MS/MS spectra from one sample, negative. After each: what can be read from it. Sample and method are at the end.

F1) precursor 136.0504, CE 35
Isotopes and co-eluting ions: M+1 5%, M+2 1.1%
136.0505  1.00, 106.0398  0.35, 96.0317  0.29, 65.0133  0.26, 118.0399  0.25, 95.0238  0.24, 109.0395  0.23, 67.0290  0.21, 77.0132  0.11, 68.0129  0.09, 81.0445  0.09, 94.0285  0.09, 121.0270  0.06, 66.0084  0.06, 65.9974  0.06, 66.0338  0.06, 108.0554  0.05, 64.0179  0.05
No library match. No confident formula. Neutral losses: H2O to 118.0399, HCN to 109.0395, CO to 108.0554, CH2O to 106.0398. Elutes at 23.7 min.

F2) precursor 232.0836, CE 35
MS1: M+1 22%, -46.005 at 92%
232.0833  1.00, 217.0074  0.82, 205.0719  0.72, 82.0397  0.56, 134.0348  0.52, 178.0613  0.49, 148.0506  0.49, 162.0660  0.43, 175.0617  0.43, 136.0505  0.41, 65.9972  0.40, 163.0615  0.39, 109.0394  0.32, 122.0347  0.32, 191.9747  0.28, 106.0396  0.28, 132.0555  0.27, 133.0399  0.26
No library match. No confident formula. Elutes at 23.6 min.

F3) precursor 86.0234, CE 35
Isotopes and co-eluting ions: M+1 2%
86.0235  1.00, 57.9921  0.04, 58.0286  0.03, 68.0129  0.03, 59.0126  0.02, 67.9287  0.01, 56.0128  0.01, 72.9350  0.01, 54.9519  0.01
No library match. No confident formula. Neutral losses: H2O to 68.0129, HCN to 59.0126, CO to 58.0286, C2H4 to 57.9921. Elutes at 23.6 min.

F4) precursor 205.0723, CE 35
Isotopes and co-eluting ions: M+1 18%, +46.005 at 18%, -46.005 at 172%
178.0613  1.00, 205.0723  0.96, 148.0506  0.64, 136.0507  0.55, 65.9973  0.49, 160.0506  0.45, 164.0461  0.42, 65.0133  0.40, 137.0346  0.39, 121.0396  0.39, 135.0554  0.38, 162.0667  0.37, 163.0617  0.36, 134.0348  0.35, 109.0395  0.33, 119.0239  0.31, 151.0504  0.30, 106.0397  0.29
Ion formula probably C9H9N4O2-. Possibly formed in the source. Elutes at 23.6 min.

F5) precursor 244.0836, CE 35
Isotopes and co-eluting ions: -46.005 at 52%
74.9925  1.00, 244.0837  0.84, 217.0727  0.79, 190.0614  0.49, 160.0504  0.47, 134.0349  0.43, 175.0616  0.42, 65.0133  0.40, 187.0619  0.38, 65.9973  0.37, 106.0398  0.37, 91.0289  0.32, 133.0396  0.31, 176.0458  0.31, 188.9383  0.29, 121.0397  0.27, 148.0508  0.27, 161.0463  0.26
Composition C11H10N5O2-; not identified further. Elutes at 23.6 min.

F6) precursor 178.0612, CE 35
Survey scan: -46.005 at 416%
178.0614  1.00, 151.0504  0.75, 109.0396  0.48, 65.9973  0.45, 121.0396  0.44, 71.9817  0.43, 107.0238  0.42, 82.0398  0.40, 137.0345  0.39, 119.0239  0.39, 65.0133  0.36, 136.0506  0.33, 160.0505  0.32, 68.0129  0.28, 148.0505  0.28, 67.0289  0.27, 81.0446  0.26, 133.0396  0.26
Ion formula probably C8H8N3O2-. A better scan would help confirm this. Elutes at 23.7 min.

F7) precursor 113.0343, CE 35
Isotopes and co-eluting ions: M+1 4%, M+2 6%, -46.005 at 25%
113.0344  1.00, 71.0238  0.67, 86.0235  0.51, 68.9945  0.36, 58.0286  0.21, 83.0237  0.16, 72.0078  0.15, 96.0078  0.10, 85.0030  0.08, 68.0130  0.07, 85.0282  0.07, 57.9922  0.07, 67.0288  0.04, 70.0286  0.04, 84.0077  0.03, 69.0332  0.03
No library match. No confident formula. Neutral losses: NH3 to 96.0078, HCN to 86.0235, CH2O to 83.0237, C2H2O to 71.0238. Elutes at 23.7 min.

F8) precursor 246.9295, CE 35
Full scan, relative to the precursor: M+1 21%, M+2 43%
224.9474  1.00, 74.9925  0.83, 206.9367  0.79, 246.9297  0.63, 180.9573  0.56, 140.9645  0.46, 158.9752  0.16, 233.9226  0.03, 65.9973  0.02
Likely inorganic or metal-containing ion. Elutes at 23.6 min.

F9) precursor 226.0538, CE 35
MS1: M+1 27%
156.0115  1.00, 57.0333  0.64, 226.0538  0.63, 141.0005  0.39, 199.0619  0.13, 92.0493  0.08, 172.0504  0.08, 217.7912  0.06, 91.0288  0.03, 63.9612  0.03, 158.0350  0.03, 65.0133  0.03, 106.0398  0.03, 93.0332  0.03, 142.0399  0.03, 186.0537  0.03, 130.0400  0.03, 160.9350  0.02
Ion formula probably C10H12NO3S-. The call may need more than this one scan. Elutes at 23.7 min.

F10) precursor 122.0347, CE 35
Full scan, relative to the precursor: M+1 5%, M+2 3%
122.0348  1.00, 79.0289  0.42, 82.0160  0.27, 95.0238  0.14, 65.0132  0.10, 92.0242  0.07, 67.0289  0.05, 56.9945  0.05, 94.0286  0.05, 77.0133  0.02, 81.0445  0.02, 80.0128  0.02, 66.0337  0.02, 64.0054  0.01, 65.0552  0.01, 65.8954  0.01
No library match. No confident formula. Neutral losses: HCN to 95.0238, CH2O to 92.0242, HNCO to 79.0289. Elutes at 23.7 min.

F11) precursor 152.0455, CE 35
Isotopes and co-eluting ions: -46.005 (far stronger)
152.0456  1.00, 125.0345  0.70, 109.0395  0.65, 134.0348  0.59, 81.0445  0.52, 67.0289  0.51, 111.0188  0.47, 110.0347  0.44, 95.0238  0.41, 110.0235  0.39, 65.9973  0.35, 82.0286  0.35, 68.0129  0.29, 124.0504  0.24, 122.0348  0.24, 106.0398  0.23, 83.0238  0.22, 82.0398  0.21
Ion formula probably C6H6N3O2-. Elutes at 23.6 min.

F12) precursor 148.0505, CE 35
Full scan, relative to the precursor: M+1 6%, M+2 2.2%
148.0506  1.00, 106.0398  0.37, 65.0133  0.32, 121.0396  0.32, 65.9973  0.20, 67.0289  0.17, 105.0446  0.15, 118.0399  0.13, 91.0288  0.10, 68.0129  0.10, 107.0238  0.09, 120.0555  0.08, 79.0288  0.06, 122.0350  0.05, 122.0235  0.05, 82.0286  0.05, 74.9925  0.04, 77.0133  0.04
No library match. No confident formula. Neutral losses: HCN to 121.0396, CH2O to 118.0399, C2H2O to 106.0398, HNCO to 105.0446. Elutes at 23.7 min.

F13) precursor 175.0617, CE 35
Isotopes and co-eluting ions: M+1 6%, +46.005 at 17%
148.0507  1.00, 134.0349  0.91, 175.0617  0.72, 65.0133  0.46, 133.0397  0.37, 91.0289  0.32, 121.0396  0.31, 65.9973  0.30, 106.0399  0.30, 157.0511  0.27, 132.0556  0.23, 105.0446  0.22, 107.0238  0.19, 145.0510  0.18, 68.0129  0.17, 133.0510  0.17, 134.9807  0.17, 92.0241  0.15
Ion formula probably C7H11O5-. Some main peaks are unassigned, so the spectrum may be mixed. Elutes at 23.7 min.

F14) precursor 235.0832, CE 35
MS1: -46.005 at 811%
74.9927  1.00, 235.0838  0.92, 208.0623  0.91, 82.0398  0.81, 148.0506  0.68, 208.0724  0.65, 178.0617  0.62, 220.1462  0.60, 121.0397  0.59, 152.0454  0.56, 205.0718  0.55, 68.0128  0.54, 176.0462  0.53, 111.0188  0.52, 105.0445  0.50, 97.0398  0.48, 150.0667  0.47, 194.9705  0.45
Ion formula probably C10H11N4O3-. A better scan would help confirm this. Elutes at 23.6 min.

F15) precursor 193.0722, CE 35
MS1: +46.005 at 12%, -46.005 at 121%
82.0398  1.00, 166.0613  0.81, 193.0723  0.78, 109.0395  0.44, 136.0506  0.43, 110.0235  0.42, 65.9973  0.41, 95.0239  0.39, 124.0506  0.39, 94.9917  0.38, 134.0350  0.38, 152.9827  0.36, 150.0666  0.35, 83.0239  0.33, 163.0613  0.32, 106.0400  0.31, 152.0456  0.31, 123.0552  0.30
Ion formula probably C7H13O6-. Another ion of the same compound would help confirm this. Some main peaks are unassigned, so the spectrum may be mixed. Elutes at 23.7 min.

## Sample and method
Acquired on: Q Exactive
Preparation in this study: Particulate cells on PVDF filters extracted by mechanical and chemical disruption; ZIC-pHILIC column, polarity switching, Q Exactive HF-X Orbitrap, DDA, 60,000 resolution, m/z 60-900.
Setting: Puget Sound seawater, 8 m depth, summer
Method: HILIC negative mode DDA
Material: marine particulate matter on filter
Dose: 90 nM
Latitude and longitude as deposited: 48.15 N, 123.01 W
Treatment: 13C7,15N-labelled homarine
Time: 6 hours
Project: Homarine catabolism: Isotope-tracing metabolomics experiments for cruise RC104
